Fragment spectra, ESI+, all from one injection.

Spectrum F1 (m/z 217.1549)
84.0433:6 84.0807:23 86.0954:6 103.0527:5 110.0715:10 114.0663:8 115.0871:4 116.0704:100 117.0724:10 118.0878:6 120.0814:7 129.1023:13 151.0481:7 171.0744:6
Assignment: C10H21N2O3+; most likely C10H20N2O3 as [M+H]+. No structure assigned. This scan alone may not settle the call. Estimated probability 0.80. tR 1.0 min.
Fragment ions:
  129.1023: C6H13N2O+ (C4H8O2 lost)
  120.0814: C8H10N+ (C2H11NO3 lost)
  116.0704: C5H10NO2+
  115.0871: C5H11N2O+
  84.0807: C5H10N+
Candidates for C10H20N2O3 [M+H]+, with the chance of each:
  Lys-C4:0, CCCC(=O)NC(CCCCN)C(=O)O: 0.12
  other: 0.88

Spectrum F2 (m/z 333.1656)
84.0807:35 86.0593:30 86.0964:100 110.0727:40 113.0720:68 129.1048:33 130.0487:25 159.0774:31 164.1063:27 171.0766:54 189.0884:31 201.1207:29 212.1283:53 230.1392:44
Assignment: Best ion formula, uncertain: C14H25N2O7+. Another ion of the same compound would help confirm this. Estimated probability 0.73. tR 1.0 min.
Fragment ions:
  230.1392: C11H20NO4+
  212.1283: C11H18NO3+
  171.0766: C7H11N2O3+
  164.1063: C10H14NO+
  86.0964: C5H12N+
  86.0593: C4H8NO+
  84.0807: C5H10N+

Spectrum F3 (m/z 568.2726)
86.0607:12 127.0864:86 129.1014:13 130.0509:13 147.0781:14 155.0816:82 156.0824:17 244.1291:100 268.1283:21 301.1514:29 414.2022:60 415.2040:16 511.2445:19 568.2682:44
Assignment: C24H38N7O9+; most likely C24H37N7O9 as [M+H]+. No structure assigned. Likely class: Polypeptides. Estimated probability 0.90. tR 1.0 min.
Fragment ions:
  568.2682: precursor
  414.2022: C22H28N3O5+
  301.1514: C12H21N4O5+
  268.1283: C12H18N3O4+
  155.0816: C7H11N2O2+
  147.0781: C8H9N3+•
  129.1014: C6H13N2O+
  127.0864: C6H11N2O+
  86.0607: C4H8NO+
Candidates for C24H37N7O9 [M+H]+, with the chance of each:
  NCC(=O)N1CCCC1C(=O)N1CC(O)CC1C(=O)NCC(=O)N1CCCC1C(=O)NC(CCC(N)=O)C(=O)O (in silico): 0.11
  other: 0.89

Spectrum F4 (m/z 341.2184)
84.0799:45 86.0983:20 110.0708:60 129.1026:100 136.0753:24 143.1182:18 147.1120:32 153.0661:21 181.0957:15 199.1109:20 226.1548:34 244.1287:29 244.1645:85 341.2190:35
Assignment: C16H29N4O4+; most likely C16H28N4O4 as [M+H]+. No structure assigned. Estimated probability 0.79. tR 1.0 min.
Fragment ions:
  341.2190: precursor
  244.1645: C11H22N3O3+ (C5H7NO lost)
  244.1287: C10H18N3O4+ (C6H11N lost)
  226.1548: C11H20N3O2+
  199.1109: C14H15O+
  153.0661: C7H9N2O2+
  147.1120: C6H15N2O2+
  143.1182: C7H15N2O+
  136.0753: C8H10NO+
  129.1026: C6H13N2O+
  110.0708: C5H8N3+
  84.0799: C5H10N+

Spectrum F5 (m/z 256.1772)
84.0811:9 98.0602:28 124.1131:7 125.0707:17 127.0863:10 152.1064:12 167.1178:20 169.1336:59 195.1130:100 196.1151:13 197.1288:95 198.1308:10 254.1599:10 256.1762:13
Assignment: Best ion formula, uncertain: C11H22N5O2+. Likely class: Carboxylic acids and derivatives. Estimated probability 0.67. tR 1.1 min.
Fragment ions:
  256.1762: precursor
  197.1288: C10H17N2O2+ (CH5N3 lost)
  195.1130: C10H15N2O2+ (CH7N3 lost)
  169.1336: C9H17N2O+ (C2H5N3O lost)
  167.1178: C9H15N2O+ (C2H7N3O lost)
  152.1064: C9H14NO+
  127.0863: C6H11N2O+
  125.0707: C6H9N2O+
  98.0602: C5H8NO+
  84.0811: C5H10N+
Candidates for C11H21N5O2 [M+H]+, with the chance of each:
  CC(C)C1NC(=O)C(CCCNC(=N)N)NC1=O (in silico): 0.16
  other: 0.84

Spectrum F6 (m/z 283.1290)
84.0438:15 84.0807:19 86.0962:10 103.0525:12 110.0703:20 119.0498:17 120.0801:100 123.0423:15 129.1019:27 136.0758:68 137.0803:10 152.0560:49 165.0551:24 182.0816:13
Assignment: Tentatively Thr-Tyr, CC(O)C(N)C(=O)NC(Cc1ccc(O)cc1)C(=O)O or a related isomer (C13H18N2O5, [M+H]+). Likely class: Carboxylic acids and derivatives. Estimated probability 0.51. tR 1.1 min.
Fragment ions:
  182.0816: C9H12NO3+
  165.0551: C9H9O3+
  152.0560: C4H10NO5+
  136.0758: C8H10NO+
  129.1019: C6H13N2O+
  120.0801: C8H10N+
  119.0498: C8H7O+
  86.0962: C5H12N+
  84.0807: C5H10N+
  84.0438: C4H6NO+
Candidates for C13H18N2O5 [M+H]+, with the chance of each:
  Thr-Tyr, CC(O)C(N)C(=O)NC(Cc1ccc(O)cc1)C(=O)O: 0.40
  other: 0.60

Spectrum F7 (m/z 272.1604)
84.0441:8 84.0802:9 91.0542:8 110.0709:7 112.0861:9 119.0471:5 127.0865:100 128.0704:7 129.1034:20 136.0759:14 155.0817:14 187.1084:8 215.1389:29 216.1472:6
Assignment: Tentatively Gly-Pro-Val, CC(C)C(NC(=O)C1CCCN1C(=O)CN)C(=O)O or a related isomer (C12H21N3O4, [M+H]+). Estimated probability 0.65. tR 1.1 min.
Fragment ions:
  215.1389: C10H19N2O3+ (C2H3NO lost)
  187.1084: C8H15N2O3+ (C4H7NO lost)
  155.0817: C7H11N2O2+
  136.0759: C8H10NO+
  128.0704: C6H10NO2+
  127.0865: C6H11N2O+
  112.0861: C5H10N3+
  110.0709: C5H8N3+
  91.0542: C7H7+
  84.0802: C5H10N+
  84.0441: C4H6NO+
Candidates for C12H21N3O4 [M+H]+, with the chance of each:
  Gly-Pro-Val, CC(C)C(NC(=O)C1CCCN1C(=O)CN)C(=O)O: 0.65
  other: 0.35

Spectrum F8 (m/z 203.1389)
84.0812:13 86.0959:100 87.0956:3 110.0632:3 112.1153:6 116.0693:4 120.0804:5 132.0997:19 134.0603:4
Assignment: C9H19N2O3+; most likely C9H18N2O3 as [M+H]+. No structure assigned. This scan alone may not settle the call. Estimated probability 0.71. tR 1.1 min.
Fragment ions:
  120.0804: C8H10N+ (CH9NO3 lost)
  86.0959: C5H12N+
  84.0812: C5H10N+
Candidates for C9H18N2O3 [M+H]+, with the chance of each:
  Ala-Ile, CCC(C)C(NC(=O)C(C)N)C(=O)O: 0.13
  2-(3-aminopropanoylamino)-3-methylpentanoic acid, CCC(C)C(NC(=O)CCN)C(=O)O: 0.06
  Ala-Leu, CC(C)CC(NC(=O)C(C)N)C(=O)O: 0.04
  other: 0.77

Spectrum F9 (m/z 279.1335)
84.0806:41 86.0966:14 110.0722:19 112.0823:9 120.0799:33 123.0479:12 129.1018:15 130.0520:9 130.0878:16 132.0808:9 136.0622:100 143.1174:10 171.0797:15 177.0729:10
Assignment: Tentatively tyrosyl-proline, NC(Cc1ccc(O)cc1)C(=O)N1CCCC1C(=O)O or a related isomer (C14H18N2O4, [M+H]+). This scan alone may not settle the call. Estimated probability 0.69. tR 1.1 min.
Fragment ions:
  171.0797: C12H11O+
  143.1174: C7H15N2O+
  136.0622: C7H8N2O+•
  132.0808: C9H10N+
  129.1018: C6H13N2O+
  120.0799: C8H10N+
  86.0966: C5H12N+
  84.0806: C5H10N+
Candidates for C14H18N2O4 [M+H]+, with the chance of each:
  tyrosyl-proline, NC(Cc1ccc(O)cc1)C(=O)N1CCCC1C(=O)O: 0.69
  other: 0.31

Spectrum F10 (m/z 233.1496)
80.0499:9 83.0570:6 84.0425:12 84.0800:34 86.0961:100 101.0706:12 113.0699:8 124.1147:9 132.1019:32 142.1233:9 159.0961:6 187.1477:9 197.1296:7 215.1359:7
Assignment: C10H21N2O4+; most likely C10H20N2O4 as [M+H]+. No structure assigned. Likely class: Carboxylic acids and derivatives. Estimated probability 0.77. tR 1.2 min.
Fragment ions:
  142.1233: C8H16NO+ (C2H5NO3 lost)
  132.1019: C6H14NO2+
  113.0699: C5H9N2O+
  101.0706: C4H9N2O+
  86.0961: C5H12N+
  84.0800: C5H10N+
  80.0499: C5H6N+

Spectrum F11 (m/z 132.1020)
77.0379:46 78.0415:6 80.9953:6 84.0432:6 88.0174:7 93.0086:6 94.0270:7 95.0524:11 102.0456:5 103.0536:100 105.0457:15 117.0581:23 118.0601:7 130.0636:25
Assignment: Best ion formula, uncertain: C6H14NO2+. May be an in-source fragment. Some main peaks are unassigned, so the spectrum may be mixed. tR 1.2 min.

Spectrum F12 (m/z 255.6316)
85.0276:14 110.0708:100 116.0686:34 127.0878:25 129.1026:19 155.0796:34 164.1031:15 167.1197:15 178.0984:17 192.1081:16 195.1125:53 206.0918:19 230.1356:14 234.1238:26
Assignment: Formula: undetermined. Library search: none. tR 1.2 min.

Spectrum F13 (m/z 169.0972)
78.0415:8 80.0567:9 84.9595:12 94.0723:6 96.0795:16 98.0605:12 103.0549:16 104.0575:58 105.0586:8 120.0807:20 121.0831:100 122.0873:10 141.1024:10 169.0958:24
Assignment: Best ion formula, uncertain: C8H13N2O2+. tR 1.2 min.

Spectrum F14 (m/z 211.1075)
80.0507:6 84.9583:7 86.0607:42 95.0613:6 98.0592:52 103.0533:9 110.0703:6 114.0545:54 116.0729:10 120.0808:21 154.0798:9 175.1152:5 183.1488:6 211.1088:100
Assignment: C10H15N2O3+; most likely C10H14N2O3 as [M+H]+. No structure assigned. Estimated probability 0.78. tR 1.2 min.
Fragment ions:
  211.1088: precursor
  120.0808: C8H10N+ (C2H5NO3 lost)
  114.0545: C5H8NO2+ (C5H7NO lost)
  103.0533: C8H7+
  98.0592: C5H8NO+
  86.0607: C4H8NO+
Candidates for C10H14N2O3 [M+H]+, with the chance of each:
  Cyclic-Pro-hyp, O=C1C2CC(O)CN2C(=O)C2CCCN12: 0.20
  other: 0.80

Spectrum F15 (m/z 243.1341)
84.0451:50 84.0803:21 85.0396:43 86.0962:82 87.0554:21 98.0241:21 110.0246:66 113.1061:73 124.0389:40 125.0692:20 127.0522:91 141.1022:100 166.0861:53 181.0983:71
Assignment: Best ion formula, uncertain: C11H19N2O4+. Estimated probability 0.76. tR 1.2 min.
Fragment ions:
  166.0861: C9H12NO2+ (C2H7NO2 lost)
  141.1022: C7H13N2O+
  124.0389: C6H6NO2+
  98.0241: C4H4NO2+
  87.0554: C3H7N2O+
  86.0962: C5H12N+
  85.0396: C3H5N2O+
  84.0803: C5H10N+
  84.0451: C4H6NO+

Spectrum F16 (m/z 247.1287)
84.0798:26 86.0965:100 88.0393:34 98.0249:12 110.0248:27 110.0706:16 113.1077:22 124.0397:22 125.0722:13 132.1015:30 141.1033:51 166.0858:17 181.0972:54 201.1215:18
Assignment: Likely aspartylleucine, CC(C)CC(NC(=O)C(N)CC(=O)O)C(=O)O or a close isomer (C10H18N2O5, [M+H]+). Likely class: Carboxylic acids and derivatives. Estimated probability 0.80. tR 1.3 min.
Fragment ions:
  181.0972: C9H13N2O2+ (CH6O3 lost)
  166.0858: C9H12NO2+ (CH7NO3 lost)
  132.1015: C6H14NO2+
  124.0397: C6H6NO2+
  113.1077: C6H13N2+
  88.0393: C3H6NO2+
  86.0965: C5H12N+
  84.0798: C5H10N+
Candidates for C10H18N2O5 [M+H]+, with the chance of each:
  aspartylleucine, CC(C)CC(NC(=O)C(N)CC(=O)O)C(=O)O: 0.37
  Asp-Ile, CCC(C)C(NC(=O)C(N)CC(=O)O)C(=O)O: 0.04
  other: 0.59

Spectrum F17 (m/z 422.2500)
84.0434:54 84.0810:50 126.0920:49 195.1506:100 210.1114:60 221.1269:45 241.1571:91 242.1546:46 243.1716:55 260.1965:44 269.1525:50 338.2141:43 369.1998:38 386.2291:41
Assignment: C18H36N3O8+; most likely C18H35N3O8 as [M+H]+. No structure assigned. This scan alone may not settle the call. Estimated probability 0.74. tR 1.3 min.
Fragment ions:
  386.2291: C18H32N3O6+ (2 H2O lost)
  369.1998: C18H29N2O6+ (2 H2O + NH3 lost)
  260.1965: C12H26N3O3+
  243.1716: C12H23N2O3+
  242.1546: C16H20NO+
  210.1114: C11H16NO3+
  126.0920: C7H12NO+
  84.0810: C5H10N+
  84.0434: C4H6NO+

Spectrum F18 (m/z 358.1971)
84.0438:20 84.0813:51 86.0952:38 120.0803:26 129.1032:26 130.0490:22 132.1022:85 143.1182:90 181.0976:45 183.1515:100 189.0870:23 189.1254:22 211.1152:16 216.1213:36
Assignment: Best ion formula, uncertain: C16H28N3O6+. This scan alone may not settle the call. Estimated probability 0.84. tR 1.3 min.
Fragment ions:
  189.1254: C11H15N3+•
  189.0870: C7H13N2O4+
  181.0976: C9H13N2O2+
  143.1182: C7H15N2O+
  132.1022: C6H14NO2+
  130.0490: C5H8NO3+
  120.0803: C8H10N+
  84.0813: C5H10N+
  84.0438: C4H6NO+

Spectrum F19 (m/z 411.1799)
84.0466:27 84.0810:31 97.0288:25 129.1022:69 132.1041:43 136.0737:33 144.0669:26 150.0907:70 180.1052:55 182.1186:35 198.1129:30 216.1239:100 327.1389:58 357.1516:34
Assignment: C16H31N2O8S+; most likely C16H30N2O8S as [M+H]+. No structure assigned. This scan alone may not settle the call. Estimated probability 0.83. tR 1.3 min.
Fragment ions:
  327.1389: C15H23N2O4S+ (CH8O4 lost)
  216.1239: C10H18NO4+
  198.1129: C10H16NO3+
  180.1052: C7H18NO2S+
  150.0907: C9H12NO+
  129.1022: C6H13N2O+
  97.0288: C5H5O2+
  84.0810: C5H10N+
Candidates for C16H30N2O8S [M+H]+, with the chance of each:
  CSCCC(NC(=O)C(NCC(=O)C(O)C(O)C(O)CO)C(C)C)C(=O)O (in silico): 0.08
  CSCCC(NC(=O)C(NCC1(O)OCC(O)C(O)C1O)C(C)C)C(=O)O (in silico): 0.03
  other: 0.89

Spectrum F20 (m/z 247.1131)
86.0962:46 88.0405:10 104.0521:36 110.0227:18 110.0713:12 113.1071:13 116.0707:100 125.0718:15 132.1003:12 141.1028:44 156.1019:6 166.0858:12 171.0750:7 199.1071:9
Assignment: By mass alone: 141.1028 C7H13N2O+, 125.0718 C6H9N2O+, 116.0707 C5H10NO2+. Formula: undetermined. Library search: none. tR 1.4 min.

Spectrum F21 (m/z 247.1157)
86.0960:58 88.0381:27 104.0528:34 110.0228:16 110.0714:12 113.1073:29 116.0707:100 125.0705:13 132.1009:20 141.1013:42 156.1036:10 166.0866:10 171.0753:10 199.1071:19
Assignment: By mass alone: 116.0707 C5H10NO2+, 113.1073 C6H13N2+, 110.0228 C5H4NO2+, 86.0960 C5H12N+. Formula: undetermined. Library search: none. tR 1.4 min.

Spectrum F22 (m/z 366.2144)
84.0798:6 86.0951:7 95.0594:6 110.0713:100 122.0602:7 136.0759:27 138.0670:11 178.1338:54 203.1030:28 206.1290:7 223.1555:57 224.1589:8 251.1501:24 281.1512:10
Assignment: Tentatively CCC(C)C(NC(=O)C(N)Cc1cnc[nH]1)C(=O)N1CCCC1C(=O)O or a related isomer (C17H27N5O4, [M+H]+). Likely class: Carboxylic acids and derivatives. Estimated probability 0.51. tR 1.4 min.
Fragment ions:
  251.1501: C12H19N4O2+
  223.1555: C11H19N4O+
  206.1290: C11H16N3O+
  203.1030: C8H15N2O4+
  178.1338: C10H16N3+
  138.0670: C6H8N3O+
  136.0759: C8H10NO+
  122.0602: C7H8NO+
  110.0713: C5H8N3+
  95.0594: C5H7N2+
  84.0798: C5H10N+
Candidates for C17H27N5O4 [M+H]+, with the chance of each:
  CCC(C)C(NC(=O)C(N)Cc1cnc[nH]1)C(=O)N1CCCC1C(=O)O: 0.11
  CC(C)CC(NC(=O)C(N)Cc1cnc[nH]1)C(=O)N1CCCC1C(=O)O: 0.07
  other: 0.82

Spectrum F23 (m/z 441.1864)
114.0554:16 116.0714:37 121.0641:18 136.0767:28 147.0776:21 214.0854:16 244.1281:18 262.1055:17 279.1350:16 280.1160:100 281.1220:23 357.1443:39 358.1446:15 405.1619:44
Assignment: Best ion formula, uncertain: C20H29N2O9+. Estimated probability 0.52. tR 1.4 min.
Fragment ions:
  357.1443: C19H21N2O5+ (CH8O4 lost)
  279.1350: C14H19N2O4+
  214.0854: C13H12NO2+
  121.0641: C8H9O+
  116.0714: C5H10NO2+
  114.0554: C5H8NO2+
Candidates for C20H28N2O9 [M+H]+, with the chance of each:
  O=C(CNC(Cc1ccc(O)cc1)C(=O)N1CCCC1C(=O)O)C(O)C(O)C(O)CO (in silico): 0.08
  O=C(O)C1CCCN1C(=O)C(Cc1ccc(O)cc1)NCC1(O)OC(CO)C(O)C1O (in silico): 0.04
  other: 0.88

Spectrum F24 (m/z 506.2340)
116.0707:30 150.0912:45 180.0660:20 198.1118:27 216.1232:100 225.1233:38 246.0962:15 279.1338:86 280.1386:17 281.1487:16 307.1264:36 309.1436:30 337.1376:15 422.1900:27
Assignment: C21H36N3O11+; most likely C21H35N3O11 as [M+H]+. No structure assigned. Estimated probability 0.76. tR 1.5 min.
Fragment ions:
  422.1900: C20H28N3O7+ (CH8O4 lost)
  309.1436: C15H21N2O5+
  281.1487: C14H21N2O4+
  279.1338: C14H19N2O4+
  246.0962: C10H16NO6+
  225.1233: C11H17N2O3+
  216.1232: C10H18NO4+
  198.1118: C10H16NO3+
  180.0660: C9H10NO3+
  150.0912: C9H12NO+
  116.0707: C5H10NO2+
Candidates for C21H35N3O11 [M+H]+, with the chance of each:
  CC(C)C(NCC(=O)C(O)C(O)C(O)CO)C(=O)NC(CCC(=O)O)C(=O)N1CCCC1C(=O)O (in silico): 0.13
  other: 0.87

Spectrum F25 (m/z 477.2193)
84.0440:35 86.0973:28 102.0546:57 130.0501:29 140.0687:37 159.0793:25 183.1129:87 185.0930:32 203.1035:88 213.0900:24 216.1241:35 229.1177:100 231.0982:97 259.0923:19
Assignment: Reads as magnesium adduct ion (MgC15H39N3O10S+). Estimated probability 0.54. tR 1.5 min.

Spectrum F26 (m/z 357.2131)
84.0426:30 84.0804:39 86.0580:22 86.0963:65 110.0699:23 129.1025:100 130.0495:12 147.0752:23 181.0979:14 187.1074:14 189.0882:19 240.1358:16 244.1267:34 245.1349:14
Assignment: Tentatively Ile-Pro-Gln, CCC(C)C(N)C(=O)N1CCCC1C(=O)NC(CCC(N)=O)C(=O)O or a related isomer (C16H28N4O5, [M+H]+). This scan alone may not settle the call. Estimated probability 0.52. tR 1.5 min.
Fragment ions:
  187.1074: C8H15N2O3+
  181.0979: C9H13N2O2+
  130.0495: C5H8NO3+
  129.1025: C6H13N2O+
  86.0963: C5H12N+
  84.0804: C5H10N+
Candidates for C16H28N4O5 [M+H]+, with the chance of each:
  Ile-Pro-Gln, CCC(C)C(N)C(=O)N1CCCC1C(=O)NC(CCC(N)=O)C(=O)O: 0.35
  Leu-Pro-Gln, CC(C)CC(N)C(=O)N1CCCC1C(=O)NC(CCC(N)=O)C(=O)O: 0.18
  other: 0.47

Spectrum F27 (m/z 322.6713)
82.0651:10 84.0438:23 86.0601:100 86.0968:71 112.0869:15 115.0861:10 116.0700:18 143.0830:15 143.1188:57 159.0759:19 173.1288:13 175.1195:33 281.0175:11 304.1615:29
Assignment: By mass alone: 116.0700 C5H10NO2+, 115.0861 C5H11N2O+, 86.0968 C5H12N+, 86.0601 C4H8NO+, 84.0438 C4H6NO+, 82.0651 C5H8N+. Formula: undetermined. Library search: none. tR 1.5 min.

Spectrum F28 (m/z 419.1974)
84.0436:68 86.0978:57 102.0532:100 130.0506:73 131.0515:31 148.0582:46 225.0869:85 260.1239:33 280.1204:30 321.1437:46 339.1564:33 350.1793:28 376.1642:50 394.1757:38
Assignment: By mass alone: 130.0506 C5H8NO3+, 84.0436 C4H6NO+. Formula: undetermined. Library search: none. tR 1.5 min.

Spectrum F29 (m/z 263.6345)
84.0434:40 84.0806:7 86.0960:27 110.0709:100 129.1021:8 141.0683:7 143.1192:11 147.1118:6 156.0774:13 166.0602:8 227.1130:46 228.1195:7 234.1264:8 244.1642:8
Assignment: Formula: undetermined. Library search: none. tR 1.5 min.

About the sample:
Source given for the study: multiple bacteria species
MS platform: maXis
Study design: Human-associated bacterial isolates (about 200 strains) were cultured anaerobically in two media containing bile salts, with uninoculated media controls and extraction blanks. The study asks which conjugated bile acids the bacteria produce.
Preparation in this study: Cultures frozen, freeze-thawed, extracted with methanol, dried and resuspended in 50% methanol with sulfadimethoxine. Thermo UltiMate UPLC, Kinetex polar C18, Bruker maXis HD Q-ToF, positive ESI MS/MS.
Strain: Bacteroides sp. 2_1_22
Method: polar C18 reverse phase, positive ESI, maXis Q-ToF
Material: bacterial culture
Medium: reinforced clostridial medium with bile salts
Time: 72 h anaerobic incubation
Extract: methanol
Study: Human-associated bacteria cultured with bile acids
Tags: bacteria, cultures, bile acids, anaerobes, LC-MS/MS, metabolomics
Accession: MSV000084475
